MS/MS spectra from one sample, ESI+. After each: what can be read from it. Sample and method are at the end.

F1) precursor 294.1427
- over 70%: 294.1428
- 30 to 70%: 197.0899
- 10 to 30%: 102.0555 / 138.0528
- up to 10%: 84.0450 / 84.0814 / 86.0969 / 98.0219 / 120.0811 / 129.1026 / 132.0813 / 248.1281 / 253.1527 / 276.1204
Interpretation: Tentatively Gly-Val-Pro, CC(C)C(NC(=O)CN)C(=O)N1CCCC1C(=O)O or a related isomer (C12H21N3O4, [M+Na]+). Likely class: Carboxylic acids and derivatives. Estimated probability 0.54. Elutes at 103 s.
Chance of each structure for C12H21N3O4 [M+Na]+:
  0.54 Gly-Val-Pro, CC(C)C(NC(=O)CN)C(=O)N1CCCC1C(=O)O
  0.46 not listed
Peaks:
  294.1428 C12H21N3NaO4+ (precursor)
  197.0899 C7H14N2NaO3+ (loss of C5H7NO)
  138.0528 C5H9NNaO2+ (loss of C7H12N2O2)
  102.0555 C4H8NO2+ (loss of C8H13N2NaO2)
  86.0969 C5H12N+
  84.0814 C5H10N+

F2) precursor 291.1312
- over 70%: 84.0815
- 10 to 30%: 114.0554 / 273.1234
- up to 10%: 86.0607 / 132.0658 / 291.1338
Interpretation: Tentative composition C13H20N2NaO4+. This ion alone may not settle the call. Estimated probability 0.55. Elutes at 100 s.
Peaks:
  291.1338 C13H20N2NaO4+ (precursor)
  132.0658 C5H10NO3+ (loss of C8H10NNaO)
  114.0554 C5H8NO2+ (loss of C8H12NNaO2)
  86.0607 C4H8NO+
  84.0815 C5H10N+

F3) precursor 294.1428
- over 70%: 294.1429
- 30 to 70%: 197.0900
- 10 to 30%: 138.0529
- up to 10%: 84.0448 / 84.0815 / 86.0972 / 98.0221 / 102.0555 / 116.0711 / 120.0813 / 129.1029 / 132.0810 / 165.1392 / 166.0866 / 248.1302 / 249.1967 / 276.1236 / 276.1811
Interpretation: Tentatively Gly-Val-Pro, CC(C)C(NC(=O)CN)C(=O)N1CCCC1C(=O)O or a related isomer (C12H21N3O4, [M+Na]+). Likely class: Carboxylic acids and derivatives. Estimated probability 0.54. Elutes at 97 s.
Chance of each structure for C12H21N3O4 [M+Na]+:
  0.54 Gly-Val-Pro, CC(C)C(NC(=O)CN)C(=O)N1CCCC1C(=O)O
  0.46 not listed
Peaks:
  294.1429 C12H21N3NaO4+ (precursor)
  197.0900 C7H14N2NaO3+ (loss of C5H7NO)
  165.1392 C10H17N2+ (loss of C2H4NNaO4)
  138.0529 C5H9NNaO2+ (loss of C7H12N2O2)
  120.0813 C8H10N+ (loss of C4H11N2NaO4)
  102.0555 C4H8NO2+ (loss of C8H13N2NaO2)
  86.0972 C5H12N+
  84.0815 C5H10N+

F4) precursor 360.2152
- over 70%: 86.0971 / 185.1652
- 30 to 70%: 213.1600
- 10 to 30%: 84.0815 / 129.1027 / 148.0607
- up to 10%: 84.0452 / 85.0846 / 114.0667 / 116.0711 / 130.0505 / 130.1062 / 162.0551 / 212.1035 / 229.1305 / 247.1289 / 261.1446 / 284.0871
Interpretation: Tentatively Ile-Val-Glu, CCC(C)C(N)C(=O)NC(C(=O)NC(CCC(=O)O)C(=O)O)C(C)C or a related isomer (C16H29N3O6, [M+H]+). Likely class: Polypeptides. Estimated probability 0.51. Elutes at 102 s.
Chance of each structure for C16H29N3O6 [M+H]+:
  0.18 Leu-Val-Glu, CC(C)CC(N)C(=O)NC(C(=O)NC(CCC(=O)O)C(=O)O)C(C)C
  0.09 Ile-Val-Glu, CCC(C)C(N)C(=O)NC(C(=O)NC(CCC(=O)O)C(=O)O)C(C)C
  0.04 Val-Leu-Glu, CC(C)CC(NC(=O)C(N)C(C)C)C(=O)NC(CCC(=O)O)C(=O)O
  0.69 not listed
Peaks:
  261.1446 C11H21N2O5+ (loss of C5H9NO)
  247.1289 C10H19N2O5+ (loss of C6H11NO)
  213.1600 C11H21N2O2+ (loss of C5H9NO4)
  212.1035 C9H14N3O3+ (loss of C7H16O3)
  185.1652 C10H21N2O+ (loss of C6H9NO5)
  148.0607 C5H10NO4+
  129.1027 C6H13N2O+
  116.0711 C5H10NO2+
  86.0971 C5H12N+
  84.0815 C5H10N+

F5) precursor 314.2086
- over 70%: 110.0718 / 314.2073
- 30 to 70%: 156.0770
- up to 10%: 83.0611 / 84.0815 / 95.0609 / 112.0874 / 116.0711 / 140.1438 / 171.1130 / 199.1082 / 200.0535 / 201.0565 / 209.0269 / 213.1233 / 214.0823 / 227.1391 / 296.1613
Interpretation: Tentative composition C15H28N3O4+. The call may need more than this one scan. Estimated probability 0.60. Elutes at 94 s.
Peaks:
  314.2073 C15H28N3O4+ (precursor)
  214.0823 C8H12N3O4+ (loss of C7H16)
  213.1233 C10H17N2O3+ (loss of C5H11NO)
  199.1082 C9H15N2O3+ (loss of C6H13NO)
  171.1130 C8H15N2O2+ (loss of C7H13NO2)
  156.0770 C6H10N3O2+ (loss of C9H18O2)
  116.0711 C5H10NO2+ (loss of C10H18N2O2)
  112.0874 C5H10N3+
  110.0718 C5H8N3+
  95.0609 C5H7N2+
  84.0815 C5H10N+
  83.0611 C4H7N2+

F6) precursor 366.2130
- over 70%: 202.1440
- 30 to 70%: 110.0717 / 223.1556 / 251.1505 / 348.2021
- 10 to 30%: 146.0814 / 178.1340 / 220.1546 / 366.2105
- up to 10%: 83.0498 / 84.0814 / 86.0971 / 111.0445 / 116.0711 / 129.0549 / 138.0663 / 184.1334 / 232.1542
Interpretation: Ranked ion formulas (unconfirmed): C16H32NO8+ (82% of fragment height). Under C16H32NO8+: assigned ions: 348.2021 C16H30NO7+, 251.1505 C11H23O6+, 223.1556 C10H23O5+, 220.1546 C10H22NO4+, 202.1440 C10H20NO3+, 146.0814 C6H12NO3+, 129.0549 C6H9O3+, 116.0711 C5H10NO2+, 111.0445 C6H7O2+, 86.0971 C5H12N+, 83.0498 C5H7O+. Precursor loses H2O to 348.2021, C6H10O4 to 220.1546. Elutes at 97 s.

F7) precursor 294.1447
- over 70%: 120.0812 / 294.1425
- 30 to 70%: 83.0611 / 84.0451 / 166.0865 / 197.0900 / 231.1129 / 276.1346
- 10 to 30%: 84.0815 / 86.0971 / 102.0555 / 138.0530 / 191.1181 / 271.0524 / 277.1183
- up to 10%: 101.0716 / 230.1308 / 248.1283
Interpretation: Precursor loses NH3 to 277.1183, H2O to 276.1346. Small ions: 120.0812 C8H10N+, 102.0555 C4H8NO2+, 101.0716 C4H9N2O+, 86.0971 C5H12N+, 84.0815 C5H10N+, 84.0451 C4H6NO+, 83.0611 C4H7N2+. Possible markers: 120.0812 (phenylalanine immonium), 84.0815 (lysine or pipecolate immonium), 84.0451 (glutamate or glutamine fragment). Elutes at 111 s.

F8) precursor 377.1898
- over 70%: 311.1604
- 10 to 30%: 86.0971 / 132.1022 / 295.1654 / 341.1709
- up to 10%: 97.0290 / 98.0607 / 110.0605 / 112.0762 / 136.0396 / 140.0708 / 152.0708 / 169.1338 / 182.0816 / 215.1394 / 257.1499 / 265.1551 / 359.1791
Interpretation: Tentative composition C16H29N2O8+. Likely class: Carboxylic acids and derivatives. Estimated probability 0.72. Elutes at 99 s.
Peaks:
  341.1709 C16H25N2O6+ (loss of 2 H2O)
  311.1604 C15H23N2O5+ (loss of CH6O3)
  295.1654 C15H23N2O4+ (loss of CH6O4)
  265.1551 C14H21N2O3+ (loss of C2H8O5)
  257.1499 C12H21N2O4+ (loss of C4H8O4)
  215.1394 C10H19N2O3+ (loss of C6H10O5)
  182.0816 C9H12NO3+ (loss of C7H17NO5)
  169.1338 C9H17N2O+
  152.0708 C8H10NO2+
  140.0708 C7H10NO2+
  136.0396 C7H6NO2+
  132.1022 C6H14NO2+
  112.0762 C6H10NO+
  110.0605 C6H8NO+
  98.0607 C5H8NO+
  97.0290 C5H5O2+
  86.0971 C5H12N+

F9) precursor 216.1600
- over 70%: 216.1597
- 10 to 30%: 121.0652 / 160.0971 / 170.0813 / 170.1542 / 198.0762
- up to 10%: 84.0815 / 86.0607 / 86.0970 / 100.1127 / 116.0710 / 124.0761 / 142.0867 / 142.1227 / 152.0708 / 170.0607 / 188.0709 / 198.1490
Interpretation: Likely formula C11H21NO3 ([M+H]+, ion C11H22NO3+). Estimated probability 0.73. Elutes at 94 s.
Peaks:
  216.1597 C11H22NO3+ (precursor)
  198.1490 C11H20NO2+ (loss of H2O)
  170.1542 C10H20NO+ (loss of CH2O2)
  160.0971 C7H14NO3+ (loss of C4H8)
  142.1227 C8H16NO+ (loss of C3H6O2)
  142.0867 C7H12NO2+ (loss of C4H10O)
  121.0652 C8H9O+ (loss of C3H13NO2)
  116.0710 C5H10NO2+ (loss of C6H12O)
  100.1127 C6H14N+ (loss of C5H8O3)
  86.0970 C5H12N+ (loss of C6H10O3)
  86.0607 C4H8NO+ (loss of C7H14O2)
  84.0815 C5H10N+ (loss of C6H12O3)

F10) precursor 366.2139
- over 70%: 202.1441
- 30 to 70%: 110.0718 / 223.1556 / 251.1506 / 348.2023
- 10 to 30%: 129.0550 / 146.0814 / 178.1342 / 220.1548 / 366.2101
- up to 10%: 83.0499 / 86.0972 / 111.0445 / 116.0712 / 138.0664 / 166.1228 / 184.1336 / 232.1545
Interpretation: Ranked ion formulas (unconfirmed): C17H28N5O4+ (98% of fragment height). Top candidate: [M+H]+ of C17H27N5O4. Under C17H28N5O4+: fragment formulas: 348.2023 C17H26N5O3+, 251.1506 C12H19N4O2+, 232.1545 C11H22NO4+, 223.1556 C11H19N4O+, 220.1548 C10H22NO4+, 202.1441 C10H20NO3+, 184.1336 C10H18NO2+, 178.1342 C10H16N3+, 146.0814 C6H12NO3+, 138.0664 C6H8N3O+, 129.0550 C6H9O3+, 116.0712 C5H10NO2+, 111.0445 C6H7O2+, 110.0718 C5H8N3+, 86.0972 C5H12N+, 83.0499 C5H7O+. Elutes at 103 s.

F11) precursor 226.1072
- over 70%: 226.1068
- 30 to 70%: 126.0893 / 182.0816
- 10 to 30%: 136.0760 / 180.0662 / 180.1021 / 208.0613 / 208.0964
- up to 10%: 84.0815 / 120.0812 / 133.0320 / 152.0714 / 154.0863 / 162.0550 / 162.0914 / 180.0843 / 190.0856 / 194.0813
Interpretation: Tentative composition C11H16NO4+. The call may need more than this one scan. Estimated probability 0.69. Elutes at 98 s.
Peaks:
  226.1068 C11H16NO4+ (precursor)
  208.0964 C11H14NO3+ (loss of H2O)
  194.0813 C10H12NO3+ (loss of CH4O)
  182.0816 C9H12NO3+ (loss of C2H4O)
  180.1021 C10H14NO2+ (loss of CH2O2)
  180.0662 C9H10NO3+ (loss of C2H6O)
  162.0914 C10H12NO+ (loss of CH2O2 + H2O)
  162.0550 C9H8NO2+ (loss of C2H8O2)
  154.0863 C8H12NO2+ (loss of C3H4O2)
  152.0714 C8H10NO2+ (loss of C3H6O2)
  136.0760 C8H10NO+ (loss of C3H6O3)
  120.0812 C8H10N+ (loss of C3H6O4)
  84.0815 C5H10N+ (loss of C6H6O4)

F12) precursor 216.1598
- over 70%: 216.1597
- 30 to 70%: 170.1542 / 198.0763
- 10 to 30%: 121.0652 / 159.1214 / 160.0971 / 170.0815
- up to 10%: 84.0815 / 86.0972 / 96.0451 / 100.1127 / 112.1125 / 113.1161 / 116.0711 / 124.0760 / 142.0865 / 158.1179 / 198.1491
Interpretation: Likely formula C11H21NO3 ([M+H]+, ion C11H22NO3+). Estimated probability 0.72. Elutes at 100 s.
Peaks:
  216.1597 C11H22NO3+ (precursor)
  198.1491 C11H20NO2+ (loss of H2O)
  170.1542 C10H20NO+ (loss of CH2O2)
  160.0971 C7H14NO3+ (loss of C4H8)
  158.1179 C8H16NO2+ (loss of C3H6O)
  142.0865 C7H12NO2+ (loss of C4H10O)
  121.0652 C8H9O+ (loss of C3H13NO2)
  116.0711 C5H10NO2+ (loss of C6H12O)
  112.1125 C7H14N+ (loss of C4H8O3)
  100.1127 C6H14N+ (loss of C5H8O3)
  96.0451 C5H6NO+ (loss of C6H16O2)
  86.0972 C5H12N+ (loss of C6H10O3)
  84.0815 C5H10N+ (loss of C6H12O3)

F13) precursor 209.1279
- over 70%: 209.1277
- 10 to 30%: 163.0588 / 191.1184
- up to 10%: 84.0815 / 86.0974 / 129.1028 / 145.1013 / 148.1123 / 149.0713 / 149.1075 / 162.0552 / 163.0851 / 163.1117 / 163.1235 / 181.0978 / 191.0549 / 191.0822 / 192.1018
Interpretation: Ion formula C11H17N2O2+; adduct and structure open. A better scan would help confirm this. Elutes at 106 s.

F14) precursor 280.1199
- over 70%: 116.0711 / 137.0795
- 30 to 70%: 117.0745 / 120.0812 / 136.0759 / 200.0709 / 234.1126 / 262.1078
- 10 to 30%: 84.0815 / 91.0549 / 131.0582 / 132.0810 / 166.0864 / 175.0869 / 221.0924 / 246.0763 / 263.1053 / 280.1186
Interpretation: Likely formula C14H17NO5 ([M+H]+, ion C14H18NO5+). Estimated probability 0.77. Elutes at 98 s.
Peaks:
  280.1186 C14H18NO5+ (precursor)
  262.1078 C14H16NO4+ (loss of H2O)
  246.0763 C13H12NO4+ (loss of CH6O)
  234.1126 C13H16NO3+ (loss of CH2O2)
  200.0709 C12H10NO2+ (loss of C2H8O3)
  166.0864 C9H12NO2+ (loss of C5H6O3)
  136.0759 C8H10NO+ (loss of C6H8O4)
  132.0810 C9H10N+ (loss of C5H8O5)
  120.0812 C8H10N+ (loss of C6H8O5)
  116.0711 C5H10NO2+ (loss of C9H8O3)
  91.0549 C7H7+ (loss of C7H11NO5)
  84.0815 C5H10N+ (loss of C9H8O5)

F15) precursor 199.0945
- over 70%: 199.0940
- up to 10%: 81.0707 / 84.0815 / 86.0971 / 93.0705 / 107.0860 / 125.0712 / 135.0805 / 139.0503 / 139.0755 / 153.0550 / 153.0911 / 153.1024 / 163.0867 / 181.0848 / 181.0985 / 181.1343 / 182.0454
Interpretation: Precursor loses H2O to 181.0848. Small ions: 153.0550 C8H9O3+, 139.0503 C6H7N2O2+, 125.0712 C6H9N2O+. Elutes at 105 s.

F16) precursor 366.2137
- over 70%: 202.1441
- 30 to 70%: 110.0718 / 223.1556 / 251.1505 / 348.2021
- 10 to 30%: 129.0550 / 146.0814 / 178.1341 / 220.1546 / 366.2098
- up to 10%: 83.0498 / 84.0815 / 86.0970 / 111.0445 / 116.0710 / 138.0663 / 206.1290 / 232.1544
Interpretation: Ranked ion formulas (unconfirmed): C17H28N5O4+ (100% of fragment height); C16H32NO8+ (79% of fragment height). Top candidate: [M+H]+ of C17H27N5O4. Under C17H28N5O4+: assigned ions: 348.2021 C17H26N5O3+, 251.1505 C12H19N4O2+, 232.1544 C11H22NO4+, 223.1556 C11H19N4O+, 220.1546 C10H22NO4+, 202.1441 C10H20NO3+, 178.1341 C10H16N3+, 146.0814 C6H12NO3+, 138.0663 C6H8N3O+, 129.0550 C6H9O3+, 116.0710 C5H10NO2+, 111.0445 C6H7O2+, 110.0718 C5H8N3+, 86.0970 C5H12N+, 83.0498 C5H7O+. Elutes at 114 s.

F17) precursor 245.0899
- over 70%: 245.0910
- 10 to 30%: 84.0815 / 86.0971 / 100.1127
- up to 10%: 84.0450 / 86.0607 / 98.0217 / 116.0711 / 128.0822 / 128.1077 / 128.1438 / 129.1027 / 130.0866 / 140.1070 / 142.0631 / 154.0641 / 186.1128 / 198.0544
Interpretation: Likely formula C11H14N2O3 ([M+Na]+, ion C11H14N2NaO3+). Estimated probability 0.95. Elutes at 105 s.
Chance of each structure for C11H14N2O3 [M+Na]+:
  0.19 Glycyl-phenylalanine, NCC(=O)NC(Cc1ccccc1)C(=O)O
  0.81 not listed
Peaks:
  245.0910 C11H14N2NaO3+ (precursor)
  142.0631 C8H9NNa+ (loss of C3H5NO3)
  140.1070 C8H14NO+ (loss of C3NNaO2)
  130.0866 C6H12NO2+ (loss of C5H2NNaO)
  116.0711 C5H10NO2+ (loss of C6H4NNaO)
  98.0217 C2H5NNaO2+ (loss of C9H9NO)
  86.0971 C5H12N+ (loss of C6H2NNaO3)
  86.0607 C4H8NO+ (loss of C7H6NNaO2)
  84.0815 C5H10N+ (loss of C6H4NNaO3)
  84.0450 C4H6NO+ (loss of C7H8NNaO2)

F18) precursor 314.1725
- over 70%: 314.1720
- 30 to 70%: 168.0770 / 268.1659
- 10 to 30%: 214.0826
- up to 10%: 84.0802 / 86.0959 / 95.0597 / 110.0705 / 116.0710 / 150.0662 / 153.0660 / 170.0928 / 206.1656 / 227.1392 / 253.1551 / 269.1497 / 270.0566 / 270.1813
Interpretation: Tentative composition C14H24N3O5+. The call may need more than this one scan. Estimated probability 0.56. Elutes at 115 s.
Chance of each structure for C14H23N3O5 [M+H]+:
  0.35 Pro-Pro-Thr, CC(O)C(NC(=O)C1CCCN1C(=O)C1CCCN1)C(=O)O
  0.65 not listed
Peaks:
  314.1720 C14H24N3O5+ (precursor)
  270.1813 C13H24N3O3+ (loss of CO2)
  269.1497 C13H21N2O4+ (loss of CH3NO)
  268.1659 C13H22N3O3+ (loss of CH2O2)
  253.1551 C13H21N2O3+ (loss of CH3NO2)
  227.1392 C11H19N2O3+ (loss of C3H5NO2)
  214.0826 C8H12N3O4+ (loss of C6H12O)
  206.1656 C12H20N3+ (loss of C2H4O5)
  170.0928 C7H12N3O2+ (loss of C7H12O3)
  168.0770 C7H10N3O2+ (loss of C7H14O3)
  153.0660 C7H9N2O2+ (loss of C7H15NO3)
  150.0662 C7H8N3O+ (loss of C7H16O4)
  116.0710 C5H10NO2+ (loss of C9H14N2O3)
  95.0597 C5H7N2+
  86.0959 C5H12N+
  84.0802 C5H10N+

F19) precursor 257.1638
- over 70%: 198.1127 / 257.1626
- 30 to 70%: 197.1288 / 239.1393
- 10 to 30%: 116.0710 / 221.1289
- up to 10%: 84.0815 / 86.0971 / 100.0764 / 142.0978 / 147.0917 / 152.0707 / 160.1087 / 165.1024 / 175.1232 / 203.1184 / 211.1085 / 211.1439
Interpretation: Small ions: 147.0917 C9H11N2+, 100.0764 C5H10NO+, 86.0971 C5H12N+, 84.0815 C5H10N+. Elutes at 110 s.

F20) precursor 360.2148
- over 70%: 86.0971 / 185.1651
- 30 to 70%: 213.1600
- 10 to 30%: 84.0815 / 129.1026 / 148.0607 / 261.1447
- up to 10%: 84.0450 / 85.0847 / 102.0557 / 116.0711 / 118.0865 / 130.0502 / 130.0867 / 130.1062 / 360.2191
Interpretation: Tentatively Ile-Val-Glu, CCC(C)C(N)C(=O)NC(C(=O)NC(CCC(=O)O)C(=O)O)C(C)C or a related isomer (C16H29N3O6, [M+H]+). Likely class: Polypeptides. Estimated probability 0.51. Elutes at 115 s.
Chance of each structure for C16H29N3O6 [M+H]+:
  0.18 Leu-Val-Glu, CC(C)CC(N)C(=O)NC(C(=O)NC(CCC(=O)O)C(=O)O)C(C)C
  0.09 Ile-Val-Glu, CCC(C)C(N)C(=O)NC(C(=O)NC(CCC(=O)O)C(=O)O)C(C)C
  0.04 Val-Leu-Glu, CC(C)CC(NC(=O)C(N)C(C)C)C(=O)NC(CCC(=O)O)C(=O)O
  0.69 not listed
Peaks:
  261.1447 C11H21N2O5+ (loss of C5H9NO)
  213.1600 C11H21N2O2+ (loss of C5H9NO4)
  185.1651 C10H21N2O+ (loss of C6H9NO5)
  148.0607 C5H10NO4+
  130.0867 C6H12NO2+
  130.0502 C5H8NO3+
  129.1026 C6H13N2O+
  116.0711 C5H10NO2+
  86.0971 C5H12N+
  84.0815 C5H10N+

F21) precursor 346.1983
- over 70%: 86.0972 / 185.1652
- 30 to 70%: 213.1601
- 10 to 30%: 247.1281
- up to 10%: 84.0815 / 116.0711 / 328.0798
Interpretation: Likely formula C15H27N3O6 ([M+H]+, ion C15H28N3O6+). Likely class: Polypeptides. Estimated probability 1.00. Elutes at 97 s.
Chance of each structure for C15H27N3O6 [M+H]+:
  0.30 Leu-Val-Asp, CC(C)CC(N)C(=O)NC(C(=O)NC(CC(=O)O)C(=O)O)C(C)C
  0.10 Ile-Val-Asp, CCC(C)C(N)C(=O)NC(C(=O)NC(CC(=O)O)C(=O)O)C(C)C
  0.60 not listed
Peaks:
  213.1601 C11H21N2O2+ (loss of C4H7NO4)
  185.1652 C10H21N2O+ (loss of C5H7NO5)
  86.0972 C5H12N+
  84.0815 C5H10N+

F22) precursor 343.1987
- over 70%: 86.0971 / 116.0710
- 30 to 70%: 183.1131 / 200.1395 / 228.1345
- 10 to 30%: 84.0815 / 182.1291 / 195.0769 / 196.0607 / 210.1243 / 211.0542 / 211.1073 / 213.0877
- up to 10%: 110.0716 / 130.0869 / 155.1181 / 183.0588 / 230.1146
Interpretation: Tentatively Leu-Asn-Pro, CC(C)CC(N)C(=O)NC(CC(N)=O)C(=O)N1CCCC1C(=O)O or a related isomer (C15H26N4O5, [M+H]+). Likely class: Polypeptides. Estimated probability 0.51. Elutes at 105 s.
Chance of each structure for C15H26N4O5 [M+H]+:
  0.51 Leu-Asn-Pro, CC(C)CC(N)C(=O)NC(CC(N)=O)C(=O)N1CCCC1C(=O)O
  0.08 Ile-Asn-Pro, CCC(C)C(N)C(=O)NC(CC(N)=O)C(=O)N1CCCC1C(=O)O
  0.41 not listed
Peaks:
  230.1146 C9H16N3O4+ (loss of C6H11NO)
  228.1345 C10H18N3O3+ (loss of C5H9NO2)
  213.0877 C9H13N2O4+ (loss of C6H14N2O)
  211.1073 C10H15N2O3+ (loss of C5H12N2O2)
  210.1243 C10H16N3O2+ (loss of C5H11NO3)
  200.1395 C9H18N3O2+ (loss of C6H9NO3)
  196.0607 C9H10NO4+ (loss of C6H17N3O)
  195.0769 C9H11N2O3+ (loss of C6H16N2O2)
  183.1131 C9H15N2O2+ (loss of C6H12N2O3)
  182.1291 C9H16N3O+ (loss of C6H11NO4)
  155.1181 C8H15N2O+ (loss of C7H12N2O4)
  130.0869 C6H12NO2+
  116.0710 C5H10NO2+
  110.0716 C5H8N3+
  86.0971 C5H12N+
  84.0815 C5H10N+

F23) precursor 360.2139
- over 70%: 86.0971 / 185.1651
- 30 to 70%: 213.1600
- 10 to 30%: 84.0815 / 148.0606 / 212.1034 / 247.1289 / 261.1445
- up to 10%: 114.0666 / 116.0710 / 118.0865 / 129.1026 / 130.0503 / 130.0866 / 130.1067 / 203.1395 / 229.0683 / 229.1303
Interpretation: Tentatively Ile-Val-Glu, CCC(C)C(N)C(=O)NC(C(=O)NC(CCC(=O)O)C(=O)O)C(C)C or a related isomer (C16H29N3O6, [M+H]+). Estimated probability 0.51. Elutes at 109 s.
Chance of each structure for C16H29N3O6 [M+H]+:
  0.18 Leu-Val-Glu, CC(C)CC(N)C(=O)NC(C(=O)NC(CCC(=O)O)C(=O)O)C(C)C
  0.09 Ile-Val-Glu, CCC(C)C(N)C(=O)NC(C(=O)NC(CCC(=O)O)C(=O)O)C(C)C
  0.04 Val-Leu-Glu, CC(C)CC(NC(=O)C(N)C(C)C)C(=O)NC(CCC(=O)O)C(=O)O
  0.69 not listed
Peaks:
  261.1445 C11H21N2O5+ (loss of C5H9NO)
  247.1289 C10H19N2O5+ (loss of C6H11NO)
  213.1600 C11H21N2O2+ (loss of C5H9NO4)
  212.1034 C9H14N3O3+ (loss of C7H16O3)
  185.1651 C10H21N2O+ (loss of C6H9NO5)
  148.0606 C5H10NO4+
  130.0866 C6H12NO2+
  130.0503 C5H8NO3+
  129.1026 C6H13N2O+
  116.0710 C5H10NO2+
  114.0666 C4H8N3O+
  86.0971 C5H12N+
  84.0815 C5H10N+

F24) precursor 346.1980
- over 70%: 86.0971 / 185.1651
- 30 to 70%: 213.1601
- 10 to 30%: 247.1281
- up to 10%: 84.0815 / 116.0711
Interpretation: Likely formula C15H27N3O6 ([M+H]+, ion C15H28N3O6+). Estimated probability 1.00. Elutes at 103 s.
Chance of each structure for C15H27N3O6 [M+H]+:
  0.30 Leu-Val-Asp, CC(C)CC(N)C(=O)NC(C(=O)NC(CC(=O)O)C(=O)O)C(C)C
  0.10 Ile-Val-Asp, CCC(C)C(N)C(=O)NC(C(=O)NC(CC(=O)O)C(=O)O)C(C)C
  0.60 not listed
Peaks:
  213.1601 C11H21N2O2+ (loss of C4H7NO4)
  185.1651 C10H21N2O+ (loss of C5H7NO5)
  86.0971 C5H12N+

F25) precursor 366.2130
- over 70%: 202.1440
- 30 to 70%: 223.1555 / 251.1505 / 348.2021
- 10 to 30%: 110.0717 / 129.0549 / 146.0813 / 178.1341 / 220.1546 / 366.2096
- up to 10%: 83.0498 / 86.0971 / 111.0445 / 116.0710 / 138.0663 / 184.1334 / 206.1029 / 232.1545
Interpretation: Ranked ion formulas (unconfirmed): C16H32NO8+ (80% of fragment height). Under C16H32NO8+: peaks explained: 348.2021 C16H30NO7+, 251.1505 C11H23O6+, 232.1545 C11H22NO4+, 223.1555 C10H23O5+, 220.1546 C10H22NO4+, 202.1440 C10H20NO3+, 146.0813 C6H12NO3+, 129.0549 C6H9O3+, 116.0710 C5H10NO2+, 111.0445 C6H7O2+, 86.0971 C5H12N+, 83.0498 C5H7O+. Precursor loses H2O to 348.2021, C6H10O4 to 220.1546. Elutes at 109 s.

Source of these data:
Source: Mus musculus
Acquired on: Q Exactive
Preparation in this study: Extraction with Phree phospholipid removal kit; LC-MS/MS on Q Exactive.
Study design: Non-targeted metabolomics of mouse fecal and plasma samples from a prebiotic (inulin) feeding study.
Material: feces
Treatment: inulin prebiotic
Extract: Phree phospholipid removal kit
Project: Plasma and Fecal Samples
Accession: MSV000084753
